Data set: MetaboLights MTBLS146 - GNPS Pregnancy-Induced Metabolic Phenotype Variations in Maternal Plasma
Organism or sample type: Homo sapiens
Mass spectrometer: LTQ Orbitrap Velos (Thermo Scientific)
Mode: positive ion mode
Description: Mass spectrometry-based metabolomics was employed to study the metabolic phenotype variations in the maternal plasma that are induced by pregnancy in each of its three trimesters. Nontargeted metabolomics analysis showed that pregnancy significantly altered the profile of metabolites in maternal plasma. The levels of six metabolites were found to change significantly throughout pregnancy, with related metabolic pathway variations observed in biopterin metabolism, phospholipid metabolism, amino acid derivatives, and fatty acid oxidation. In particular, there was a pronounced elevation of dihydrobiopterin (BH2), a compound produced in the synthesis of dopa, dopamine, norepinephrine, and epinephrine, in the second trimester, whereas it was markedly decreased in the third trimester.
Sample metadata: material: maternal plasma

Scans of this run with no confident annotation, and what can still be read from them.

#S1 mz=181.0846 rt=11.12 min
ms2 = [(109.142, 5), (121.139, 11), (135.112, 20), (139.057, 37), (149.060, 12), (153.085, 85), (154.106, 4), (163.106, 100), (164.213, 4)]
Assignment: Tentative composition C10H13O3+. A better scan would help confirm this. Some main peaks are unassigned, so the spectrum may be mixed.

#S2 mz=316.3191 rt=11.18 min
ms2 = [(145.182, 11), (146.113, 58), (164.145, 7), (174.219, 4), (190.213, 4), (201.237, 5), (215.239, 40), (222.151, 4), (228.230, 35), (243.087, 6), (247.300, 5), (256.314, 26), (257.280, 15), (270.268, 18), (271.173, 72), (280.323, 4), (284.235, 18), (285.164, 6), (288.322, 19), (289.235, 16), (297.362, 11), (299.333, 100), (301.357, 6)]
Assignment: Tentative composition C19H42NO2+. A better scan would help confirm this. Some main peaks are unassigned, so the spectrum may be mixed.

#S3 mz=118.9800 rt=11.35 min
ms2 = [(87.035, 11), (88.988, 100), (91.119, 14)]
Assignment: Reads as inorganic or metal-containing ion. A better scan would help confirm this.

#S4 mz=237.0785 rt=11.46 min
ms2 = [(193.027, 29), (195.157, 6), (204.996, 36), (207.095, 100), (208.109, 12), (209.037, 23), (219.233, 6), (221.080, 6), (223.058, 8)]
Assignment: Reads as siloxane background ion. A better scan would help confirm this.

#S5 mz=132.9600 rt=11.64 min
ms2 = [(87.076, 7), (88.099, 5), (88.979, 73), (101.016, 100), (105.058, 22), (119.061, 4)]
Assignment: Reads as inorganic or metal-containing ion. A better scan would help confirm this.

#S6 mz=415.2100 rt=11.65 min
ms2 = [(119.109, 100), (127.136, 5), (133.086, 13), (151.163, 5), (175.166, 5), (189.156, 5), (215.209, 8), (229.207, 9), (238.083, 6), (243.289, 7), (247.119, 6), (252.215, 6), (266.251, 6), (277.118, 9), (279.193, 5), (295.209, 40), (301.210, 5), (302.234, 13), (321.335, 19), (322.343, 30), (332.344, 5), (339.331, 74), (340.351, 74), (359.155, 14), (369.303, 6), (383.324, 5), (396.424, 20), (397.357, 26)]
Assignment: Tentative composition C24H31O6+. A better scan would help confirm this. Some main peaks are unassigned, so the spectrum may be mixed.

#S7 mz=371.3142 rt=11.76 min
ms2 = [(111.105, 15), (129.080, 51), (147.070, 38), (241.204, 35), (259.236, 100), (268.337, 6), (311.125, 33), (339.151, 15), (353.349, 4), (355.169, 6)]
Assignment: Tentative composition C22H43O4+. A better scan would help confirm this. Some main peaks are unassigned, so the spectrum may be mixed.

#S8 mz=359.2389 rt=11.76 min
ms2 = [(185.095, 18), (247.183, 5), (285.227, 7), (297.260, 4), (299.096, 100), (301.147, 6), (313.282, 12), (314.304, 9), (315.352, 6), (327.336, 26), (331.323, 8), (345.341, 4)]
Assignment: Reads as siloxane background ion. A better scan would help confirm this.
